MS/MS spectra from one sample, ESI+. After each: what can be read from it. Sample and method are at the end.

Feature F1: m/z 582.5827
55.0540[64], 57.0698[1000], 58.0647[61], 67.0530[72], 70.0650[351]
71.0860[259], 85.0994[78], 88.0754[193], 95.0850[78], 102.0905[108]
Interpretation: Candidate ion formulas, none certain: C37H76NO3+ (74% of fragment height). Top candidate: [M+H]+ of C37H75NO3. If C37H76NO3+: fragment formulas: 102.0905 C5H12NO+, 95.0850 C7H11+, 88.0754 C4H10NO+, 85.0994 C6H13+, 71.0860 C5H11+, 70.0650 C4H8N+, 67.0530 C5H7+, 58.0647 C3H8N+, 57.0698 C4H9+, 55.0540 C4H7+. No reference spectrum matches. Retention time: 3.5 min.

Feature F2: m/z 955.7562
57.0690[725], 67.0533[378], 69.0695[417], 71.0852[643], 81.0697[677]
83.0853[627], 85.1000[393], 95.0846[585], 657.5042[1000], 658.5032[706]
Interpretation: Likely formula C57H104O9 ([M+Na]+, ion C57H104NaO9+). Class: Glycerolipids. A better scan would help confirm this. (p = 0.75). Retention time: 3.5 min.
Peak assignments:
- 57.0690 C4H9+
- 67.0533 C5H7+
- 69.0695 C5H9+
- 71.0852 C5H11+
- 81.0697 C6H9+
- 83.0853 C6H11+
- 85.1000 C6H13+
- 95.0846 C7H11+

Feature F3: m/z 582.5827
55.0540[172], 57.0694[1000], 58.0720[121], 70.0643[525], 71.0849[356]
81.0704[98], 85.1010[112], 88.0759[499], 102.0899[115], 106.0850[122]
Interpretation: Candidate ion formulas, none certain: C37H76NO3+ (82% of fragment height). Top candidate: [M+H]+ of C37H75NO3. If C37H76NO3+: assigned ions: 106.0850 C4H12NO2+, 102.0899 C5H12NO+, 88.0759 C4H10NO+, 85.1010 C6H13+, 81.0704 C6H9+, 71.0849 C5H11+, 70.0643 C4H8N+, 57.0694 C4H9+, 55.0540 C4H7+. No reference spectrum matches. Retention time: 3.5 min.

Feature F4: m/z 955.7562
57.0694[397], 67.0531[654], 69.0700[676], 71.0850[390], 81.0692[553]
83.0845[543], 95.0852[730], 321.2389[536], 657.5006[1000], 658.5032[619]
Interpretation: Likely formula C57H104O9 ([M+Na]+, ion C57H104NaO9+). Class: Glycerolipids. A better scan would help confirm this. (p = 0.75). Retention time: 3.5 min.
Peak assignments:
- 57.0694 C4H9+
- 69.0700 C5H9+
- 71.0850 C5H11+
- 81.0692 C6H9+
- 83.0845 C6H11+
- 95.0852 C7H11+

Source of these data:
Sample origin: Antarctic bacteria
MS platform: Agilent QTOF
Study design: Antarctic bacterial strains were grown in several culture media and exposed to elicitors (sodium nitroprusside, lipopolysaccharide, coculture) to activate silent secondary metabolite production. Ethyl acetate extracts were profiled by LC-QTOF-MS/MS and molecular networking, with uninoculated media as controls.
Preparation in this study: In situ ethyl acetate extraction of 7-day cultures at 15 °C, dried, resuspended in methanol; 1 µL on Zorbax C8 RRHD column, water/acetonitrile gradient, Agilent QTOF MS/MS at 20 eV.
Treatment: lipopolysaccharide (LPS)
Medium: IMA
Project: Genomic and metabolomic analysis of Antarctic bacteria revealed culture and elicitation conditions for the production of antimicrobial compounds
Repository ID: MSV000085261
